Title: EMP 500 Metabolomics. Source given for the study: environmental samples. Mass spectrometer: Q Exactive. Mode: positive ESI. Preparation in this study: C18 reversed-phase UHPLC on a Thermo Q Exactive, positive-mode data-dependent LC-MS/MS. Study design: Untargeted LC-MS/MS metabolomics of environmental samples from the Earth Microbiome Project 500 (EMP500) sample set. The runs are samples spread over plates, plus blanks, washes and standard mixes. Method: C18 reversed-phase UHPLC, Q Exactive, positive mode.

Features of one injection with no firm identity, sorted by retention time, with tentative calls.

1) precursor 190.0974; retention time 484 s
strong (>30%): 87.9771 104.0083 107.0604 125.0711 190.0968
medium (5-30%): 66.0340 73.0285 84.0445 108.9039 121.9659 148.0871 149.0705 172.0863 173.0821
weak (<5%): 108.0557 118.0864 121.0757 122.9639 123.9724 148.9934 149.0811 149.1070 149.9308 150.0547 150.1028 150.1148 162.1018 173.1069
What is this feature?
Ion formula probably C10H12N3O+.

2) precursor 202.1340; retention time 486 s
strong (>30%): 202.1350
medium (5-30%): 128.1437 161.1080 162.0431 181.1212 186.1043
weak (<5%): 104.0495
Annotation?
Ion formula C12H16N3+; adduct and structure open. This scan alone may not settle the call.

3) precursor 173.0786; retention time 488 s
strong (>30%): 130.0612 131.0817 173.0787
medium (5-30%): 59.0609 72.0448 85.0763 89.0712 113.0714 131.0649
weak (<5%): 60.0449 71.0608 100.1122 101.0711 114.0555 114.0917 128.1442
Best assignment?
Low-mass fragments fit 131.0817 C5H11N2O2+, 113.0714 C5H9N2O+.

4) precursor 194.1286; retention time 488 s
strong (>30%): 58.0657 [C3H8N+] 135.0443 135.0916 [C8H11N2+ loss of C2H5NO] 152.1180 [C8H14N3+ loss of C2H2O] 194.1309 [C10H16N3O+ precursor]
medium (5-30%): 59.0610 [C2H7N2+] 89.0598 93.0705 [C7H9+] 111.0919 [C6H11N2+ loss of C4H5NO] 124.0872 [C6H10N3+ loss of C4H6O] 135.1172 136.0871 [C7H10N3+ loss of C3H6O] 151.0869 [C8H11N2O+ loss of C2H5N] 151.1229 [C9H15N2+ loss of HNCO] 152.0822 [C7H10N3O+ loss of C3H6] 152.1434 153.0652 153.0773 153.1025 [C8H13N2O+ loss of C2H3N] 153.1134 176.0823 176.1185 [C10H14N3+ loss of H2O]
weak (<5%): 60.0450 [C2H6NO+] 96.0811 [C6H10N+ loss of C4H6N2O] 109.0766 [C6H9N2+ loss of C4H7NO] 126.0662 [C5H8N3O+ loss of C5H8] 136.0761 [C8H10NO+ loss of C2H6N2] 177.0782
Annotation?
Ion C10H16N3O+, likely [M+H]+ of C10H15N3O; structure open. This scan alone may not settle the call.

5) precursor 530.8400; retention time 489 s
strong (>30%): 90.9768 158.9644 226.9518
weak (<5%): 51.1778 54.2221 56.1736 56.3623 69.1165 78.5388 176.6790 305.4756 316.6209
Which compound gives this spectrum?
Likely salt cluster ion: C5H9O12Cl2Na7K+.

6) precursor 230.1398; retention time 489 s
strong (>30%): 230.1412 [C12H16N5+ precursor]
medium (5-30%): 90.9769 148.0871 [C8H10N3+ loss of C4H6N2] 149.0713 162.9980 189.1140 [C10H13N4+ loss of C2H3N] 190.0971
weak (<5%): 58.0656 64.9780 66.0346 82.0655 104.0092 107.0604 [C6H7N2+] 131.0598 147.0922 [C9H11N2+ loss of C3H5N3] 172.0882 184.8893 188.1187 [C11H14N3+ loss of CH2N2] 211.1271 213.1145
Best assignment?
Ion formula probably C12H16N5+.

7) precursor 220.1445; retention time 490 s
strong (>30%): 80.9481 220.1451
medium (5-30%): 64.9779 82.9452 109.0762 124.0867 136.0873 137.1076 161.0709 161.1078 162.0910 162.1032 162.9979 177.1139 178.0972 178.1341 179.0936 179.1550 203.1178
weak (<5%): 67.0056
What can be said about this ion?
Ion formula probably C12H18N3O+. This ion alone may not settle the call.

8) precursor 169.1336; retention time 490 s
strong (>30%): 59.0609 [C2H7N2+] 84.0558 109.0761 [C6H9N2+ loss of C3H8O] 110.0965 [C7H12N+ loss of C2H5NO] 111.0919 [C6H11N2+ loss of C3H6O] 126.1027 127.0864 [C6H11N2O+ loss of C3H6] 127.1231 [C7H15N2+ loss of C2H2O] 150.0666 169.1333 [C9H17N2O+ precursor]
medium (5-30%): 60.0448 [C2H6NO+] 68.0499 [C4H6N+] 69.0703 [C5H9+] 70.0655 [C4H8N+ loss of C5H9NO] 83.0606 [C4H7N2+ loss of C5H10O] 84.0812 [C5H10N+ loss of C4H7NO] 85.0397 [C3H5N2O+ loss of C6H12] 85.0763 [C4H9N2+ loss of C5H8O] 86.0600 [C4H8NO+ loss of C5H9N] 86.0966 [C5H12N+ loss of C4H5NO] 110.0604 [C6H8NO+ loss of C3H9N] 111.0551 [C5H7N2O+ loss of C4H10] 111.0804 [C7H11O+ loss of C2H6N2] 126.0660 126.0772 127.0975 128.0819 128.1433
Identity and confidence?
Ion C9H17N2O+, likely [M+H]+ of C9H16N2O; structure open.

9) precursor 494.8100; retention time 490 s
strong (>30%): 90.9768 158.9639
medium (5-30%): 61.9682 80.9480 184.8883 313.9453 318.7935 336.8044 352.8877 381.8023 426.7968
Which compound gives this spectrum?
Likely inorganic or metal-containing ion.

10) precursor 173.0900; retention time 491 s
strong (>30%): 59.0609 [C2H7N2+] 130.0613 131.0817 [C5H11N2O2+ loss of C2H2O]
medium (5-30%): 60.0450 [C2H6NO+] 71.0608 [C3H7N2+] 72.0448 [C3H6NO+] 72.0811 [C4H10N+] 85.0762 [C4H9N2+ loss of C3H4O3] 87.0918 [C4H11N2+ loss of C3H2O3] 89.0711 [C3H9N2O+ loss of C4H4O2] 100.1123 113.0711 [C5H9N2O+ loss of C2H4O2] 114.0552 [C5H8NO2+ loss of C2H5NO] 114.0911 [C6H12NO+ loss of CHNO2] 128.1436 157.0759
weak (<5%): 87.0440 [C4H7O2+ loss of C3H6N2O] 88.0759 101.0709 [C4H9N2O+ loss of C3H4O2] 101.1074 103.0326
What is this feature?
Ion C7H13N2O3+, likely [M+H]+ of C7H12N2O3; structure open.

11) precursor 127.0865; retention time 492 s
strong (>30%): 59.0609 [C2H7N2+ loss of C4H4O] 85.0762 [C4H9N2+ loss of C2H2O] 86.0966 127.0867 [C6H11N2O+ precursor]
medium (5-30%): 58.0656 [C3H8N+ loss of C3H3NO] 60.0449 [C2H6NO+ loss of C4H5N] 68.0499 [C4H6N+ loss of C2H5NO] 69.0339 [C4H5O+ loss of C2H6N2] 69.0703 [C5H9+ loss of CH2N2O] 70.0655 [C4H8N+ loss of C2H3NO] 82.0654 [C5H8N+ loss of CH3NO] 84.0446 [C4H6NO+ loss of C2H5N] 84.0810 [C5H10N+ loss of HNCO] 85.0398 [C3H5N2O+ loss of C3H6] 85.0651 [C5H9O+ loss of CH2N2] 86.0602 [C4H8NO+ loss of C2H3N] 99.0918 [C5H11N2+ loss of CO] 109.0762 [C6H9N2+ loss of H2O] 110.0601 [C6H8NO+ loss of NH3] 110.0966
weak (<5%): 56.0500 [C3H6N+ loss of C3H5NO] 60.0642 67.0547 73.0763 83.0605 85.0475 86.0678 99.0555
Identity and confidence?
Ion C6H11N2O+, likely [M+H]+ of C6H10N2O; structure open.
Chance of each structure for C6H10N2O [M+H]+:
2,4-dimethyl-4,5-dihydro-1H-pyrimidin-6-one, CC1=NC(C)CC(=O)N1, p=0.22
2-methyl-1,4,5,6-tetrahydro-1,3-diazepin-7-one, CC1=NCCCC(=O)N1, p=0.06
none of these, p=0.72

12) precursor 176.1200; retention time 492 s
strong (>30%): 176.1183 [C10H14N3+ precursor]
medium (5-30%): 118.0864 135.0917 [C8H11N2+ loss of C2H3N] 159.0916 [C10H11N2+ loss of NH3]
weak (<5%): 94.0653 [C6H8N+ loss of C4H6N2] 95.0605 [C5H7N2+ loss of C5H7N] 108.0807 [C7H10N+ loss of C3H4N2] 109.0762 [C6H9N2+ loss of C4H5N] 110.0838 118.0654 [C8H8N+ loss of C2H6N2] 133.0764 [C8H9N2+ loss of C2H5N] 134.0712 [C7H8N3+ loss of C3H6] 134.0963 [C9H12N+ loss of CH2N2] 135.0547 136.0758 136.0870 [C7H10N3+ loss of C3H4] 136.0993 [C8H12N2+•] 136.1116 [C9H14N+ loss of CN2] 137.0946 147.0914 [C9H11N2+ loss of CH3N] 148.0868 [C8H10N3+ loss of C2H4] 149.1073 [C9H13N2+ loss of HCN] 154.0978 158.0716 158.0967 159.0650 160.0858 161.0948 [C9H11N3+•]
What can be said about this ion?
Ion formula probably C10H14N3+.

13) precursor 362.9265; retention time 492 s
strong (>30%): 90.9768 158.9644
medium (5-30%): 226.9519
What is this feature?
Likely salt cluster ion: C5H5O10Na6+.

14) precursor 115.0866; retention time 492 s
strong (>30%): 56.0500 [C3H6N+ loss of C2H5NO] 59.0609 [C2H7N2+ loss of C3H4O] 73.0763 [C3H9N2+ loss of C2H2O]
medium (5-30%): 74.0603 [C3H8NO+ loss of C2H3N] 115.0867 [C5H11N2O+ precursor]
weak (<5%): 60.0449 70.0655 74.0967
What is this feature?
Ion C5H11N2O+, likely [M+H]+ of C5H10N2O; structure open.
Chance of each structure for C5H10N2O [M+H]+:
N-(1-aminopropylidene)acetamide, CCC(N)=NC(C)=O, p=0.10
N-ethanimidoyl-N-methylacetamide, CC(=N)N(C)C(C)=O, p=0.05
none of these, p=0.85

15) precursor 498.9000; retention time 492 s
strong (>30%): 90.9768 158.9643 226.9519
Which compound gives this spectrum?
Likely salt cluster ion: C7H3O10F6Na6+.
